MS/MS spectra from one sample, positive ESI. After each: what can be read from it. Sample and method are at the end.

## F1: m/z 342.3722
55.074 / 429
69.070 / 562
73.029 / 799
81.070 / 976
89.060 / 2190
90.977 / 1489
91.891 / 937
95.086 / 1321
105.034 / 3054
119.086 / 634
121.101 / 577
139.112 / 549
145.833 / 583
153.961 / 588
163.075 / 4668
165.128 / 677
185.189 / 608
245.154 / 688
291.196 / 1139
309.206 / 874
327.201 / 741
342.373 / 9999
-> Best ion formula, uncertain: C22H48NO+. This spectrum alone may not be enough to confirm it. RT 290 s.

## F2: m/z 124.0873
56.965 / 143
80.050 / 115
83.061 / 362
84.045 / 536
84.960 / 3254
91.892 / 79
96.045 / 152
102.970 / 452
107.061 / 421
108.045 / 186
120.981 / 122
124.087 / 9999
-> Best ion formula, uncertain: C6H10N3+. This spectrum alone may not be enough to confirm it. RT 309 s.

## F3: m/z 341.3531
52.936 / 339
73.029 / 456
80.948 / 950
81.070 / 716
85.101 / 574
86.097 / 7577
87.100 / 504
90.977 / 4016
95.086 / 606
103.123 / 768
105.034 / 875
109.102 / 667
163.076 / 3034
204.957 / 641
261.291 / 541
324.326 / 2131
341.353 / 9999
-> Likely formula C21H44N2O ([M+H]+, ion C21H45N2O+). This scan alone may not settle the call. Confidence 0.83. RT 318 s.
Annotated peaks: 81.070 C6H9+ | 85.101 C6H13+ | 86.097 C5H12N+ | 95.086 C7H11+ | 103.123 C5H15N2+ | 109.102 C8H13+ | 324.326 C21H42NO+ (NH3 lost) | 341.353 C21H45N2O+ precursor

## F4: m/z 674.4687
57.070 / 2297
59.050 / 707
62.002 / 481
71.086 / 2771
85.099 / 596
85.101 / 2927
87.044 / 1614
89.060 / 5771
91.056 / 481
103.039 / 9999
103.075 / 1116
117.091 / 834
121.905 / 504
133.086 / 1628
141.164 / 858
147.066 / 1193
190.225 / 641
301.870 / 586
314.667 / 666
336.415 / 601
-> Tentatively CCCCCCCCCCOCCOCCOCCOCCOCCOCCOCCOCCOCCOCCOCC(=O)O or a related isomer (C32H64O13, [M+NH4]+). Confidence 0.61. RT 323 s.
Annotated peaks: 57.070 C4H9+ | 59.050 C3H7O+ | 71.086 C5H11+ | 85.101 C6H13+ | 87.044 C4H7O2+ | 89.060 C4H9O2+ | 103.039 C4H7O3+ | 103.075 C5H11O2+ | 117.091 C6H13O2+ | 133.086 C6H13O3+ | 141.164 C10H21+ | 147.066 C6H11O4+
Candidates for C32H64O13 [M+NH4]+, with the chance of each: CCCCCCCCCCOCCOCCOCCOCCOCCOCCOCCOCCOCCOCCOCC(=O)O (0.61) | none of these (0.39)

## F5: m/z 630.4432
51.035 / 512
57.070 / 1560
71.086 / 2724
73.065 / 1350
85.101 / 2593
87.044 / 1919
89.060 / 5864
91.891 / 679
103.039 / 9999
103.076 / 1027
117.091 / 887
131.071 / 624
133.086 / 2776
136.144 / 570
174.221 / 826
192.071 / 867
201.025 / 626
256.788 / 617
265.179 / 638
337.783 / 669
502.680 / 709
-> Tentatively CCCCCCCCCCOCCOCCOCCOCCOCCOCCOCCOCCOCCOCC(=O)O or a related isomer (C30H60O12, [M+NH4]+). Likely class: Carboxylic acids and derivatives. Confidence 0.67. RT 324 s.
Annotated peaks: 57.070 C4H9+ | 71.086 C5H11+ | 73.065 C4H9O+ | 85.101 C6H13+ | 87.044 C4H7O2+ | 89.060 C4H9O2+ | 103.039 C4H7O3+ | 103.076 C5H11O2+ | 117.091 C6H13O2+ | 131.071 C6H11O3+ | 133.086 C6H13O3+ | 201.025 C4H9O9+
Candidates for C30H60O12 [M+NH4]+, with the chance of each: CCCCCCCCCCOCCOCCOCCOCCOCCOCCOCCOCCOCCOCC(=O)O (0.67) | none of these (0.33)

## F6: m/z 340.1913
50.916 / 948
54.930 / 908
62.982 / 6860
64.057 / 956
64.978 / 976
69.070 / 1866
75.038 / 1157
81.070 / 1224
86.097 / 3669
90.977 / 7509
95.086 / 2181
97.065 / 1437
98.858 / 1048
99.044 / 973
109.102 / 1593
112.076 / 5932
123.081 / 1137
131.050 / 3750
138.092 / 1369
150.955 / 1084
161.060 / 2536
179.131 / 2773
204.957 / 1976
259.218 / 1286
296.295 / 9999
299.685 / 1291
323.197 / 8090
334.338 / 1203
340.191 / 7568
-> The ion is C21H26NO3+. This scan alone may not settle the call. Much of the strong signal is not assigned to this ion. RT 326 s.

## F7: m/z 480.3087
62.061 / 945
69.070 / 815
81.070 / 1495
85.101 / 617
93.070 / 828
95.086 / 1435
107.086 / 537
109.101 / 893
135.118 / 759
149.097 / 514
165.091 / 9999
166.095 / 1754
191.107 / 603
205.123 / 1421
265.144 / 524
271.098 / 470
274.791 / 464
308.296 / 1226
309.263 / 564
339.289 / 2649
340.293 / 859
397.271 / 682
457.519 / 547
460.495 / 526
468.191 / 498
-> Likely the lipid LPE 18:1 (C23H46NO7P, [M+H]+). Confidence 0.78. RT 326 s.
Annotated peaks: 62.061 C2H8NO+ | 69.070 C5H9+ | 81.070 C6H9+ | 85.101 C6H13+ | 93.070 C7H9+ | 95.086 C7H11+ | 107.086 C8H11+ | 109.101 C8H13+ | 135.118 C10H15+ | 149.097 C10H13O+ | 165.091 C10H13O2+ | 191.107 C12H15O2+ | 205.123 C13H17O2+ | 308.296 C20H38NO+ (C3H9O6P lost) | 339.289 C21H39O3+ (C2H8NO4P lost) | 397.271 C19H42O6P+ (C4H5NO lost)

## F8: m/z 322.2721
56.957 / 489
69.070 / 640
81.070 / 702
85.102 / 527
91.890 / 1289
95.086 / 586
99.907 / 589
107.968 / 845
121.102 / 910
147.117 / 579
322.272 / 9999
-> The ion is C18H37NNaO2+. Another ion of the same compound would help confirm this. Confidence 0.93. RT 327 s.
Annotated peaks: 69.070 C5H9+ | 81.070 C6H9+ | 85.102 C6H13+ | 95.086 C7H11+ | 121.102 C9H13+ | 147.117 C11H15+ (C7H22NNaO2 lost) | 322.272 C18H37NNaO2+ precursor

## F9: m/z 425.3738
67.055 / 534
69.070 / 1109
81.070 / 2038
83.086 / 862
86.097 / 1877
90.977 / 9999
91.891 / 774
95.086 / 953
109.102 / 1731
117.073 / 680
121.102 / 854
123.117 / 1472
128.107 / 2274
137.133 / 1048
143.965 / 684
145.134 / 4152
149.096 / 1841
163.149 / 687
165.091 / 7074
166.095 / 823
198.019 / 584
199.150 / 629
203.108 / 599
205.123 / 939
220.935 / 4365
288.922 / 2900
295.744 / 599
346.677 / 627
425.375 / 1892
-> Likely formula C25H48N2O3 ([M+H]+, ion C25H49N2O3+). This scan alone may not settle the call. Confidence 0.85. RT 332 s.
Annotated peaks: 67.055 C5H7+ | 69.070 C5H9+ | 81.070 C6H9+ | 83.086 C6H11+ | 86.097 C5H12N+ | 95.086 C7H11+ | 109.102 C8H13+ | 121.102 C9H13+ | 123.117 C9H15+ | 128.107 C7H14NO+ | 137.133 C10H17+ | 145.134 C7H17N2O+ | 149.096 C10H13O+ | 163.149 C12H19+ | 165.091 C10H13O2+ | 203.108 C13H15O2+ | 205.123 C13H17O2+ | 425.375 C25H49N2O3+ precursor

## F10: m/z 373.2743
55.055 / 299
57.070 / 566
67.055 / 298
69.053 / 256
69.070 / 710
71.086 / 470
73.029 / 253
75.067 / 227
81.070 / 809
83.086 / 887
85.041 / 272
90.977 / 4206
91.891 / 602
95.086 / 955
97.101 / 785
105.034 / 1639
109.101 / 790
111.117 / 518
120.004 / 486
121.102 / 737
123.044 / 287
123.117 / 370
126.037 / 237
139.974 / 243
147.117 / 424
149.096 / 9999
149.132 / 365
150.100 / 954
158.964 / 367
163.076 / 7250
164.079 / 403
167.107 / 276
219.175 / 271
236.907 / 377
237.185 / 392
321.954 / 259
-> Best ion formula, uncertain: C24H37O3+. Confidence 0.89. RT 336 s.
Annotated peaks: 57.070 C4H9+ | 69.070 C5H9+ | 71.086 C5H11+ | 81.070 C6H9+ | 83.086 C6H11+ | 95.086 C7H11+ | 97.101 C7H13+ | 105.034 C7H5O+ | 109.101 C8H13+ | 111.117 C8H15+ | 121.102 C9H13+ | 147.117 C11H15+ | 149.096 C10H13O+ | 163.076 C10H11O2+
Candidates for C24H36O3 [M+H]+, with the chance of each: CCCCCC1CCC(C=CCOc2ccc(C(=O)O)c(CCC)c2)CC1 (0.20) | none of these (0.80)

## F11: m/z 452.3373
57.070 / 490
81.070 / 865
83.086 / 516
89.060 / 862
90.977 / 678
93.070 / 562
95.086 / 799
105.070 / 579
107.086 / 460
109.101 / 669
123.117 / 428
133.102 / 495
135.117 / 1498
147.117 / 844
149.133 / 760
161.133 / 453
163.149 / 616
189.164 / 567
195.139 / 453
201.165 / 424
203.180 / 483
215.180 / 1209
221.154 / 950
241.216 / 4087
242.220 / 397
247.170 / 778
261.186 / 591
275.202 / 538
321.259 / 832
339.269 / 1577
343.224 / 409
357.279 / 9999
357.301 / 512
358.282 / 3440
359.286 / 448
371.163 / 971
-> Tentatively CC(=O)OC1CC2CC(O)CCC2(C)C2CCC3(C)C(C(C)CCC(=O)O)CCC3C12 or a related isomer (C26H42O5, [M+NH4]+). Likely class: Steroids and steroid derivatives. Confidence 0.51. RT 342 s.
Annotated peaks: 57.070 C4H9+ | 81.070 C6H9+ | 83.086 C6H11+ | 93.070 C7H9+ | 95.086 C7H11+ | 105.070 C8H9+ | 107.086 C8H11+ | 109.101 C8H13+ | 123.117 C9H15+ | 133.102 C10H13+ | 135.117 C10H15+ | 147.117 C11H15+ | 149.133 C11H17+ | 161.133 C12H17+ | 163.149 C12H19+ | 189.164 C14H21+ | 195.139 C12H19O2+ | 201.165 C15H21+ | 203.180 C15H23+ | 215.180 C16H23+ | 221.154 C14H21O2+ | 241.216 C15H29O2+ | 247.170 C16H23O2+ | 261.186 C17H25O2+ (C9H21NO3 lost) | 275.202 C18H27O2+ (C8H19NO3 lost) | 321.259 C24H33+ (C2H13NO5 lost) | 339.269 C24H35O+ (C2H11NO4 lost) | 357.279 C24H37O2+ (C2H9NO3 lost) | 357.301 C21H41O4+ (C5H5NO lost)
Candidates for C26H42O5 [M+NH4]+, with the chance of each: CC(=O)OC1CCC2(C)C(CCC3C2CC(O)C2(C)C(C(C)CCC(=O)O)CCC32)C1 (0.25) | CC(=O)OC1CCC2(C)C(C1)CC(O)C1C2CCC2(C)C(C(C)CCC(=O)O)CCC12 (0.13) | CC(=O)OC1CC2CC(O)CCC2(C)C2CCC3(C)C(C(C)CCC(=O)O)CCC3C12 (0.13) | CC(=O)OC1CC2C(CCC3CC(O)CCC32C)C2CCC(C(C)CCC(=O)O)C12C (0.07) | none of these (0.42)

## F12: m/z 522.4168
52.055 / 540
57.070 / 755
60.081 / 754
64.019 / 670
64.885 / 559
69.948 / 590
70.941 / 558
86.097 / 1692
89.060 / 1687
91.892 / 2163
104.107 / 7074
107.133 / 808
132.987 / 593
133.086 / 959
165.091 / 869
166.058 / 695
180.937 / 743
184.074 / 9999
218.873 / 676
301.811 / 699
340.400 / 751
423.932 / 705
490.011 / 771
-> Fragments with one fitting formula: 133.086 C6H13O3+, 104.107 C5H14NO+, 89.060 C4H9O2+, 86.097 C5H12N+, 64.019 C4H2N+, 60.081 C3H10N+, 57.070 C4H9+. Commonly read as 104.107 (choline), 89.060 (polyethylene glycol unit), though other structures fit. No formula scored well. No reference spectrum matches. RT 355 s.

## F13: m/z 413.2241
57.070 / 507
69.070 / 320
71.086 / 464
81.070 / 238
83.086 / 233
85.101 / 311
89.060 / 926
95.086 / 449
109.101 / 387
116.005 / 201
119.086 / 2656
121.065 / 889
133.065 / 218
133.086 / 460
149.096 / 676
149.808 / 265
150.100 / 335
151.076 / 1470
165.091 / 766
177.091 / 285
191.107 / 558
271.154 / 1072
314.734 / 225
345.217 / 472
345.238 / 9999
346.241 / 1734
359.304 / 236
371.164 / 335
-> Fragments with one fitting formula: 149.096 C10H13O+, 121.065 C8H9O+, 119.086 C9H11+, 89.060 C4H9O2+, 57.070 C4H9+. No formula scored well. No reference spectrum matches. RT 357 s.

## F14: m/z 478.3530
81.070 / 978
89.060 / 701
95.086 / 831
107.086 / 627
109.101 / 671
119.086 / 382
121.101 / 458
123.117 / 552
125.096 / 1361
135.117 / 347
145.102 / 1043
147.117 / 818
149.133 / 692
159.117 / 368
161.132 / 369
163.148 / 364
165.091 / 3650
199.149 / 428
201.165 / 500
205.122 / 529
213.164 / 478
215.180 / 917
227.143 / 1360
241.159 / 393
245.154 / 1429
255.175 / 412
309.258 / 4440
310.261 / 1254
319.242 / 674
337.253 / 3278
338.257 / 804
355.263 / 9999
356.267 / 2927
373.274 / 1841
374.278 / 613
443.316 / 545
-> The ion is C28H48NO5+. Much of the strong signal is not assigned to this ion. RT 362 s.

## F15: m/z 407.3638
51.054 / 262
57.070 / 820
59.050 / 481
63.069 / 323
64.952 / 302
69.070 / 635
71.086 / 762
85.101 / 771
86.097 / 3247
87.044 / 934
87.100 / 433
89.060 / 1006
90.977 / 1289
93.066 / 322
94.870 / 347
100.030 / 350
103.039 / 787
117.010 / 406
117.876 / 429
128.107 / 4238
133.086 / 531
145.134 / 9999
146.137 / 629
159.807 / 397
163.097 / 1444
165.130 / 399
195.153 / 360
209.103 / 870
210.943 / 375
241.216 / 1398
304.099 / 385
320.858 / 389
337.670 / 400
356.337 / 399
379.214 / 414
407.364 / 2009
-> Best ion formula, uncertain: C25H47N2O2+. Confidence 0.63. RT 363 s.
Annotated peaks: 57.070 C4H9+ | 59.050 C3H7O+ | 69.070 C5H9+ | 71.086 C5H11+ | 85.101 C6H13+ | 86.097 C5H12N+ | 87.044 C4H7O2+ | 128.107 C7H14NO+ | 145.134 C7H17N2O+ | 241.216 C15H29O2+ (C10H18N2 lost) | 407.364 C25H47N2O2+ precursor

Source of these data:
Organism or sample type: Homo sapiens
Acquired on: Q Exactive
Study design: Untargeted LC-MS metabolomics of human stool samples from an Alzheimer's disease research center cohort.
Material: stool
Dataset: U19 Stanford ADRC Samples
Tags: metabolomics, stool samples
